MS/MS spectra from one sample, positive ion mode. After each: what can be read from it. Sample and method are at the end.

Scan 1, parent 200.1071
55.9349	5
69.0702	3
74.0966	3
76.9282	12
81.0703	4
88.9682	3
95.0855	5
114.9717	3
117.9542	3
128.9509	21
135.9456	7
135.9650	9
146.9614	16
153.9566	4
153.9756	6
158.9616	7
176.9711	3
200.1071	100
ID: Best ion formula, uncertain: C13H14NO+. This spectrum alone may not be enough to confirm it. RT = 2.9 min

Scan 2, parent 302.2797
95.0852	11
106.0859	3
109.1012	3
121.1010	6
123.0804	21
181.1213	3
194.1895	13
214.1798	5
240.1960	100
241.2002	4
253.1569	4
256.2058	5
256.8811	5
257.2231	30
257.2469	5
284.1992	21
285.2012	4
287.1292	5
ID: Mass differences fit C2H7N to 257.2231. Small ions: 95.0852 C7H11+. No formula scored well. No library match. RT = 2.9 min

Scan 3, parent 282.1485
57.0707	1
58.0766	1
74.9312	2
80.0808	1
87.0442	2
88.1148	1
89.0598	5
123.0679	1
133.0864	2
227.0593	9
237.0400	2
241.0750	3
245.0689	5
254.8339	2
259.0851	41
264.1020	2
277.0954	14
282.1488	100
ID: Best ion formula, uncertain: C18H20NO2+. A better scan would help confirm this. RT = 2.9 min

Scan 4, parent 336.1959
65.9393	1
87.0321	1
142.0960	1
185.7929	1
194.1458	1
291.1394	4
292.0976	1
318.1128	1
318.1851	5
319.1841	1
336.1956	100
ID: Mass differences fit H2O to 318.1851, C2H7N to 291.1394. Tentatively CCCCCC(O)c1cccc(OCc2ccc3ccccc3n2)c1 (C22H25NO2, [M+H]+). RT = 2.9 min.
Ranked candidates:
- CCCCCC(O)c1cccc(OCc2ccc3ccccc3n2)c1 as [M+H]+, p=61%
- COc1ccc(C(C)=O)cc1CC(C(=O)c1ccc(C)c(C)c1)N(C)C as [M+H-H2O]+, p=9%
- other, p=30%

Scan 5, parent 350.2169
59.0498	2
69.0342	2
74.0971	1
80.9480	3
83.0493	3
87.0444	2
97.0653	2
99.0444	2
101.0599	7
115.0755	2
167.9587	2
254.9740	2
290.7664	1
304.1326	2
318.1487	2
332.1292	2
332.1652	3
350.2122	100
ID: Small ions: 97.0653 C6H9O+, 87.0444 C4H7O2+, 69.0342 C4H5O+. No formula scored well. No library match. RT = 2.9 min

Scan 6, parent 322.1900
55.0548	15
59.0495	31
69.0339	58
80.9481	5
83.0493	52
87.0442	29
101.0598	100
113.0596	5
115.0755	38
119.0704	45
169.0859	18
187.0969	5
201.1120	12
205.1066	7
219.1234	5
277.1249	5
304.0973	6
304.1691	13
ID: Small ions: 119.0704 C5H11O3+, 83.0493 C5H7O+, 69.0339 C4H5O+. No formula scored well. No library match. RT = 3.0 min

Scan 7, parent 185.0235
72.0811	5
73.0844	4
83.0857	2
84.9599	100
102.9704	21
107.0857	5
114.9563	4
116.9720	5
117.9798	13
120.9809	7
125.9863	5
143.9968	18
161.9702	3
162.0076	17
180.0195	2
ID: Probably not a sample metabolite as such: calcium adduct ion, CaC5H9N2O3+. RT = 3.0 min

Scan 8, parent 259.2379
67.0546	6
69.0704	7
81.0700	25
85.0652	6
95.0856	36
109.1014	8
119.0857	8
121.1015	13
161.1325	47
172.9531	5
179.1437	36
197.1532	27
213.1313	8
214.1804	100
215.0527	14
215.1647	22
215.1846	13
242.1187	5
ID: Mass differences fit C2H7N to 214.1804. Ion C14H31N2O2+, likely [M+H]+ of C14H30N2O2; structure open. A better scan would help confirm this. RT = 3.0 min

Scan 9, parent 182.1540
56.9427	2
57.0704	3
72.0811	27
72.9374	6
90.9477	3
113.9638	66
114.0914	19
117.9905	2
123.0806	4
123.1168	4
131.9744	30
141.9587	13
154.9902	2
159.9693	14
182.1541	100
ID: Mass differences fit C5H8 to 114.0914. Best ion formula, uncertain: C11H20NO+. Another ion of the same compound would help confirm this. RT = 3.0 min

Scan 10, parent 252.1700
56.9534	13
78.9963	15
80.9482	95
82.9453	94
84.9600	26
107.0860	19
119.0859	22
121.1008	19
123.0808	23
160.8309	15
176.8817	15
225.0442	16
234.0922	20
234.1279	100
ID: Small ions: 123.0808 C8H11O+, 119.0859 C9H11+, 107.0860 C8H11+. No formula scored well. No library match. RT = 3.0 min

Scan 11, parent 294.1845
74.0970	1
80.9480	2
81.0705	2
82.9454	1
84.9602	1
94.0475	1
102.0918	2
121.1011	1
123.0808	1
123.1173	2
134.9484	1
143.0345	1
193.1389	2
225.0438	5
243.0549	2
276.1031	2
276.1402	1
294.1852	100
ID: Best ion formula, uncertain: C20H24NO+. A better scan would help confirm this. RT = 3.0 min

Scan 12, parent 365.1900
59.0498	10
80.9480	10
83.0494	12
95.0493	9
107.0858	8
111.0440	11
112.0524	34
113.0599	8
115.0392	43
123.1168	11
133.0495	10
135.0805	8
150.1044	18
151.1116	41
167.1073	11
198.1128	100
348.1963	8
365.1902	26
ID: Small ions: 123.1168 C9H15+, 115.0392 C5H7O3+, 83.0494 C5H7O+. Ranked ion formulas (unconfirmed): C19H29N2O3S+ (score 0.11, explains 85%). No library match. RT = 3.0 min

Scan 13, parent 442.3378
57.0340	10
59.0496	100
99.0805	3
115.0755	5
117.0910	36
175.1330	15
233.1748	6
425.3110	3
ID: Fragment formulas: 175.1330 C9H19O3+, 117.0910 C6H13O2+, 59.0496 C3H7O+, 57.0340 C3H5O+. [M+NH4]+ of C21H44O8, probably PPG (7), CC(O)COC(C)COC(C)COC(C)COC(C)COC(C)COC(C)CO. Likely class: Organooxygen compounds. RT = 3.0 min.
Ranked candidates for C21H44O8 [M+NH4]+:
- PPG (7), CC(O)COC(C)COC(C)COC(C)COC(C)COC(C)COC(C)CO, p=86%
- CC(O)COCC(C)OCC(C)OCC(C)OCC(C)OCC(C)OCC(C)O, p=3%
- other, p=11%

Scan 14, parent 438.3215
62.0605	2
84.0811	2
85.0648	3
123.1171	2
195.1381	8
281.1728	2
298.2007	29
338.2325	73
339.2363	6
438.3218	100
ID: Best ion formula, uncertain: C25H44NO5+. A better scan would help confirm this. RT = 3.0 min

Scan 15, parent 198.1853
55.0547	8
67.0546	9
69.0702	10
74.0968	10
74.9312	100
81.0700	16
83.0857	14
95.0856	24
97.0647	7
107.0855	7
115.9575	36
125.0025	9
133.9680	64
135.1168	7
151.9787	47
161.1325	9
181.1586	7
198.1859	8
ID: Composition C12H24NO+; not identified further. Much of the strong signal is not assigned to this ion. RT = 3.0 min

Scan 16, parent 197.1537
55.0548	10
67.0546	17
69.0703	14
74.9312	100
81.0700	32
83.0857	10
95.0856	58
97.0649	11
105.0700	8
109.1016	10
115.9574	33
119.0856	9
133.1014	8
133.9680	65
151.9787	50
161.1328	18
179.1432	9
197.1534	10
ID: Mass differences fit 2 H2O to 161.1328. Fragments: 161.1328 C12H17+, 95.0856 C7H11+, 81.0700 C6H9+, 67.0546 C5H7+. Composition C12H21O2+; not identified further. Much of the strong signal is not assigned to this ion. RT = 3.0 min

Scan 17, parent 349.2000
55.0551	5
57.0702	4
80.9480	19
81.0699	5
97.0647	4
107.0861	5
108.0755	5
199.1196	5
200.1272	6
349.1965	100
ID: Small ions: 107.0861 C8H11+, 81.0699 C6H9+, 55.0551 C4H7+. No formula scored well. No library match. RT = 3.1 min

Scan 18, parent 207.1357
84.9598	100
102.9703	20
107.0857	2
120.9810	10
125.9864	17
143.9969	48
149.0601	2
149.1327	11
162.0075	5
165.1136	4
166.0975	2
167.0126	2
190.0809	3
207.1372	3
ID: Composition C11H20NaO2+; not identified further. Another ion of the same compound would help confirm this. Much of the strong signal is not assigned to this ion. RT = 3.1 min

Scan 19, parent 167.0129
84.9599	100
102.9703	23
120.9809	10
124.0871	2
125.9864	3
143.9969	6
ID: Reads as inorganic or metal-containing ion. RT = 3.1 min

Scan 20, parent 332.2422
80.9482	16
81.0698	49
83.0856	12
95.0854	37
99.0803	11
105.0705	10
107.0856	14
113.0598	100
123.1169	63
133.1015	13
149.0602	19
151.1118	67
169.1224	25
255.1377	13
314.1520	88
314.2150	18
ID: Best ion formula, uncertain: C17H34NO5+. A better scan would help confirm this. RT = 3.1 min

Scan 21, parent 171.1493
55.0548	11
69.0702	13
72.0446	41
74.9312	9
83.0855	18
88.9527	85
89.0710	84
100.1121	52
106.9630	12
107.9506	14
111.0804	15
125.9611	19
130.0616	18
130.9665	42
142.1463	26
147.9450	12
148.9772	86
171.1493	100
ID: Assigned ions: 100.1121 C6H14N+, 89.0710 C3H9N2O+. Ion C9H19N2O+, likely [M+H]+ of C9H18N2O; structure open. RT = 3.1 min

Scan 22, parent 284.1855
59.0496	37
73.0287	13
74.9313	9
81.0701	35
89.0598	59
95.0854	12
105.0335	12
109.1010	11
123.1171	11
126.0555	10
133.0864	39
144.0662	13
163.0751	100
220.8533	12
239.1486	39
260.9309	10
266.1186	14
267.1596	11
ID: Mass differences fit NH3 to 267.1596. Ion C15H26NO4+, likely [M+NH4]+ of C15H22O4; structure open. A better scan would help confirm this. RT = 3.1 min

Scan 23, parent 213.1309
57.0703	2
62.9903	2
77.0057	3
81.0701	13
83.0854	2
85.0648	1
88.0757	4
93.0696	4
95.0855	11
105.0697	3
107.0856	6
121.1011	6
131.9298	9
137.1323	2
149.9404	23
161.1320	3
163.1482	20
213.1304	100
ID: Ion C12H21OS+, likely [M+H]+ of C12H20OS; structure open. A better scan would help confirm this. RT = 3.1 min

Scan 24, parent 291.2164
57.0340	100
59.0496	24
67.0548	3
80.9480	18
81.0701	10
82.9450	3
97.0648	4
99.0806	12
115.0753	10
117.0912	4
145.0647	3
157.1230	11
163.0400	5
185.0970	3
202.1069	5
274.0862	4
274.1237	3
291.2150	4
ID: Ion C15H31O5+, likely [M+H]+ of C15H30O5; structure open. RT = 3.1 min.
Ranked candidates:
- C=CCOCC(C)OCC(C)OCC(C)OCC(C)O as [M+H]+, p=34%
- 2-[2-[2-(2-prop-2-enoxypropoxy)propoxy]propoxy]propan-1-ol, C=CCOC(C)COC(C)COC(C)COC(C)CO as [M+H]+, p=12%
- PPG (5), CC(O)COC(C)COC(C)COC(C)COC(C)CO as [M+H-H2O]+, p=7%
- other, p=47%

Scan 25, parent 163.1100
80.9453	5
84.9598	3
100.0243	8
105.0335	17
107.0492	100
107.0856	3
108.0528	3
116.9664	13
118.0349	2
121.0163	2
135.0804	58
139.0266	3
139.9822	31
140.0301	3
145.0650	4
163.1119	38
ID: Main product ions: 135.0804 C9H11O+, 107.0492 C7H7O+, 105.0335 C7H5O+. Ion C11H15O+, likely [M+H]+ of C11H14O; structure open. RT = 3.1 min

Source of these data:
Source given for the study: environmental samples
MS platform: Q Exactive
Preparation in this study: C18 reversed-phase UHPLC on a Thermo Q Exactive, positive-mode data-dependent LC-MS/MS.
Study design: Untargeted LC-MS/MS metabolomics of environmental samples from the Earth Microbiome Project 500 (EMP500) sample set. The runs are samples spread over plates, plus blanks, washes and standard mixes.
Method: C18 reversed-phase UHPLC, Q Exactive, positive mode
Dataset: EMP 500 Metabolomics
Accession: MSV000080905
